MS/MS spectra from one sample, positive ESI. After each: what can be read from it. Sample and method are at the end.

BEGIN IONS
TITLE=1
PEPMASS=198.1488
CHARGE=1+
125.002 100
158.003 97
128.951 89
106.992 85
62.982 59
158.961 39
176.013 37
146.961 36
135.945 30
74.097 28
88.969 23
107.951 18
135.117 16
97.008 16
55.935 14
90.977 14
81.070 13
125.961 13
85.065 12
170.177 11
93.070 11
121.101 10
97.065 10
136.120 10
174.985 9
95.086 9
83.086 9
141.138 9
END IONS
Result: Ion formula probably C11H20NO2+. This scan alone may not settle the call. Much of the strong signal is not assigned to this ion. tR 3.2 min.

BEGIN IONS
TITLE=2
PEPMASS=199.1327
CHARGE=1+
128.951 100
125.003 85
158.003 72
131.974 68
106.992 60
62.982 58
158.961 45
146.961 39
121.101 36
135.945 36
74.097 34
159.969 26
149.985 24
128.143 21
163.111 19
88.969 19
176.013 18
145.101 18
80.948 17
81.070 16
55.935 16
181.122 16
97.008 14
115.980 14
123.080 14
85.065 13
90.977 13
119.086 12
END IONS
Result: Ion C11H19O3+, likely [M+H]+ of C11H18O3; structure open. Much of the strong signal is not assigned to this ion. tR 3.3 min.

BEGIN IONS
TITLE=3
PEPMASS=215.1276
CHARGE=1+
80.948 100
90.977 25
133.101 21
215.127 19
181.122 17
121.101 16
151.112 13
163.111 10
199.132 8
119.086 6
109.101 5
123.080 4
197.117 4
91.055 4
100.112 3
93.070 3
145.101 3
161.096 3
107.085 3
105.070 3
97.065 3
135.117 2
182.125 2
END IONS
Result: Ion formula probably C11H19O4+. Much of the strong signal is not assigned to this ion. tR 3.3 min.

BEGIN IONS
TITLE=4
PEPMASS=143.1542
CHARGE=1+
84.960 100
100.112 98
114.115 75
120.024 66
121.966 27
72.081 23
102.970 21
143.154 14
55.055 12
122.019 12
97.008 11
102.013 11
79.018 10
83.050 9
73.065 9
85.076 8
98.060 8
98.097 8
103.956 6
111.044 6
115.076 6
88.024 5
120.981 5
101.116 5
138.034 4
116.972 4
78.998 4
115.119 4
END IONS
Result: Ion C8H19N2+, likely [M+H]+ of C8H18N2; structure open. Much of the strong signal is not assigned to this ion. tR 3.2 min.

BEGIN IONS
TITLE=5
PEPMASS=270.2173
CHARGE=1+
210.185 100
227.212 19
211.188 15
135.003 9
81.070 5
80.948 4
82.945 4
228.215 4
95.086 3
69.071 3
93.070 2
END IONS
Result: Ion C14H28N3O2+, likely [M+H]+ of C14H27N3O2; structure open. Estimated probability 0.88. tR 3.3 min.
Annotated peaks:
  227.212: C13H27N2O+ loss of HNCO
  210.185: C13H24NO+ loss of CH4N2O
  81.070: C6H9+ loss of C8H19N3O2

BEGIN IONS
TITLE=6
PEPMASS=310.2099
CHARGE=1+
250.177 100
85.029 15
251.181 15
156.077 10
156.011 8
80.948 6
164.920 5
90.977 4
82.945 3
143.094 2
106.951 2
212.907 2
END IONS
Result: Ion formula probably C18H29O4+. The selected precursor is its M+1 isotope peak. tR 3.3 min.

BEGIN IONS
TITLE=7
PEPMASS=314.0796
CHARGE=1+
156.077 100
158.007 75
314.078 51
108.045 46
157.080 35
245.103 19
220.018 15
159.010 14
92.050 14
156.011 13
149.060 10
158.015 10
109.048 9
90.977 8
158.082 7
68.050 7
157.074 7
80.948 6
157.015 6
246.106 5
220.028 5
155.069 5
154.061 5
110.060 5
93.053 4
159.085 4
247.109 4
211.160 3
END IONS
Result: Small ions: 156.077 C6H10N3O2+, 108.045 C6H6NO+, 92.050 C6H6N+. tR 3.4 min.

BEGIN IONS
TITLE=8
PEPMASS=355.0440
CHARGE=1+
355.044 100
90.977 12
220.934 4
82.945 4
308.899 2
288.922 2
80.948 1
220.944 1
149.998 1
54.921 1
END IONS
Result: Reads as inorganic or metal-containing ion. Estimated probability 0.80. tR 3.4 min.

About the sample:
Species: Homo sapiens
Mass spectrometer: Q Exactive
Study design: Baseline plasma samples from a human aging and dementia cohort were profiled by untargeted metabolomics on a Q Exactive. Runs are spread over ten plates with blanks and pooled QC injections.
Material: blood plasma
Data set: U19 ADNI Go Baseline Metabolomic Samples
